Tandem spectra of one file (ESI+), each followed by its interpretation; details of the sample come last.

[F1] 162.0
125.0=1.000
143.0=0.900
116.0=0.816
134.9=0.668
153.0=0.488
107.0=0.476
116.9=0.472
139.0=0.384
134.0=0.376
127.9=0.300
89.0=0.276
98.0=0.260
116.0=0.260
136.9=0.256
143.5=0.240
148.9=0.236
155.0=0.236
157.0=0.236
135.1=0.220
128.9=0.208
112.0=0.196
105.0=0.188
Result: Likely inorganic or metal-containing ion. A better scan would help confirm this. RT = 61 s

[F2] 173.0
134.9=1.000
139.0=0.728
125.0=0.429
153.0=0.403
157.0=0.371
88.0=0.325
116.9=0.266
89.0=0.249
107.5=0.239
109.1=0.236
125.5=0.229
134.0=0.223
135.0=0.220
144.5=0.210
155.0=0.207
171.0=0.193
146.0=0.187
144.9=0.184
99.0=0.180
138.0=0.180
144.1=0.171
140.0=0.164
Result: Likely inorganic or metal-containing ion. A better scan would help confirm this. RT = 64 s

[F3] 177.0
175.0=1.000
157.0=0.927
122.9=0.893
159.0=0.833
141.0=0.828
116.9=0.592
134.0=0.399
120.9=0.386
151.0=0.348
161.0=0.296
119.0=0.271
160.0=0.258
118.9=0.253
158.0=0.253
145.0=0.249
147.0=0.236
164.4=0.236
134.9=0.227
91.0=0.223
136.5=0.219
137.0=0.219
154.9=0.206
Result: Likely inorganic or metal-containing ion. A better scan would help confirm this. RT = 73 s

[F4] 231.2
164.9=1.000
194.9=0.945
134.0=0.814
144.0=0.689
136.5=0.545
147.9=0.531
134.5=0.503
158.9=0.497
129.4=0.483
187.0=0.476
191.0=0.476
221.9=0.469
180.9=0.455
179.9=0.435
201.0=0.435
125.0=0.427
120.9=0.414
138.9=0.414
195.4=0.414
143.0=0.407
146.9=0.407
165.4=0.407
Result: Ion formula probably C11H23N2O3+. The call may need more than this one scan. RT = 75 s

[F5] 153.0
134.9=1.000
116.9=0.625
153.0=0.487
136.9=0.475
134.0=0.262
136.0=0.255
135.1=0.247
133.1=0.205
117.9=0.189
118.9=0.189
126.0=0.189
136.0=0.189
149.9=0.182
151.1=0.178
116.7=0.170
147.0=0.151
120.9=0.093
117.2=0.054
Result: Likely inorganic or metal-containing ion. A better scan would help confirm this. RT = 72 s

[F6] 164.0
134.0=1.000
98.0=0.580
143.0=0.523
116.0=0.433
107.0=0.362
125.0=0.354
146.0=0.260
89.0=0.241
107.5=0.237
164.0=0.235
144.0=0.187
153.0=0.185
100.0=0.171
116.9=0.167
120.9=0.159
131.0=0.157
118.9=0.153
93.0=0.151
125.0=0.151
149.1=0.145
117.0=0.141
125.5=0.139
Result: Likely inorganic or metal-containing ion. A better scan would help confirm this. RT = 69 s

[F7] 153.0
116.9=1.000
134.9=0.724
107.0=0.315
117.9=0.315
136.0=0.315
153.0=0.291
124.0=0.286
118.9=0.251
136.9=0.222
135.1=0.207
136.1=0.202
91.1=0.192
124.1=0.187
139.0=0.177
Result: Likely inorganic or metal-containing ion. A better scan would help confirm this. RT = 66 s

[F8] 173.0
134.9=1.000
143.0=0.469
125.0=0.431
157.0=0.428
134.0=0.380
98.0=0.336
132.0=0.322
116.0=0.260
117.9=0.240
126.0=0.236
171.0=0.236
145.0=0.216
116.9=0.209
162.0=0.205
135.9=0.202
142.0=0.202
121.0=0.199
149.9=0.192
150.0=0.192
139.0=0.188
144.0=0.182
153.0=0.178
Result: Likely inorganic or metal-containing ion. A better scan would help confirm this. RT = 67 s

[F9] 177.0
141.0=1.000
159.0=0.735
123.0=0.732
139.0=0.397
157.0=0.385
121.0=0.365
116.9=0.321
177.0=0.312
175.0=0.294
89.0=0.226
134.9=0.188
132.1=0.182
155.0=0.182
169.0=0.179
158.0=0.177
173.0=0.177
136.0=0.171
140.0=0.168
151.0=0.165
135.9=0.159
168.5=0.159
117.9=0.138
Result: Likely inorganic or metal-containing ion. A better scan would help confirm this. RT = 75 s

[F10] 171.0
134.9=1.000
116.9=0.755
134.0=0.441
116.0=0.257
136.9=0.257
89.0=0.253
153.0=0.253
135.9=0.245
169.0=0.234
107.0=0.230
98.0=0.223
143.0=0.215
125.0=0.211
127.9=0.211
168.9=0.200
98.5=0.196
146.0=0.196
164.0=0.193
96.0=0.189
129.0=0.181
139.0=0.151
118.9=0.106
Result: Likely inorganic or metal-containing ion. A better scan would help confirm this. RT = 71 s

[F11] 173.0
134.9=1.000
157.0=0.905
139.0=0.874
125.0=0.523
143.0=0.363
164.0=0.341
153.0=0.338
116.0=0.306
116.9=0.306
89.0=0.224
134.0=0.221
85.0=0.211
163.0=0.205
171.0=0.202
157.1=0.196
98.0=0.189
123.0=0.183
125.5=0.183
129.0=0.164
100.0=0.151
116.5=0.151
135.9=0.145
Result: Likely inorganic or metal-containing ion. A better scan would help confirm this. RT = 65 s

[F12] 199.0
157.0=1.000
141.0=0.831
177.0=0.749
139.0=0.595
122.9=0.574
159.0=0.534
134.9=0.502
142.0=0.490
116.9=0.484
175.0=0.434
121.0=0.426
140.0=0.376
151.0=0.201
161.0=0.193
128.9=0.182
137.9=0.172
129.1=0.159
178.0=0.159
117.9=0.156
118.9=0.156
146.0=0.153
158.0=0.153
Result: Likely inorganic or metal-containing ion. A better scan would help confirm this. RT = 68 s

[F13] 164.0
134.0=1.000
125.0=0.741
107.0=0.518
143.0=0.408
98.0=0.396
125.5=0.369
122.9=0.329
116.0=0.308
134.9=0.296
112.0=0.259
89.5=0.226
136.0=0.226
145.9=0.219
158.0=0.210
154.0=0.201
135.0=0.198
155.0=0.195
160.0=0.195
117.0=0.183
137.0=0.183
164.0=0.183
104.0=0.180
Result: Likely inorganic or metal-containing ion. A better scan would help confirm this. RT = 68 s

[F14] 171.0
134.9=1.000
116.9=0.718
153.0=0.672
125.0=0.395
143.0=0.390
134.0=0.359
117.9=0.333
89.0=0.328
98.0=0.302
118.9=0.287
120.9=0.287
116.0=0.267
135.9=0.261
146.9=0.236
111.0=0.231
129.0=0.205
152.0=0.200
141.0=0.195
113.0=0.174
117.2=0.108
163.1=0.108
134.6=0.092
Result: Likely inorganic or metal-containing ion. A better scan would help confirm this. RT = 72 s

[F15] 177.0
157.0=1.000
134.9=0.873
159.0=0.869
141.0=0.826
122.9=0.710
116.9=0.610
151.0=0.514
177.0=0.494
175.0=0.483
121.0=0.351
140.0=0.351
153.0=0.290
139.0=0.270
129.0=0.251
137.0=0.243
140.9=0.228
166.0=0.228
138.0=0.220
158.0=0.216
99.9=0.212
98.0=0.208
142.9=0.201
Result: Likely inorganic or metal-containing ion. A better scan would help confirm this. RT = 72 s

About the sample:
Organism: Homo sapiens
MS platform: maXis
Preparation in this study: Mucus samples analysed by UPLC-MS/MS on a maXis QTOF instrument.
Material: lung mucus (sputum)
Study: CF sinusitis samples
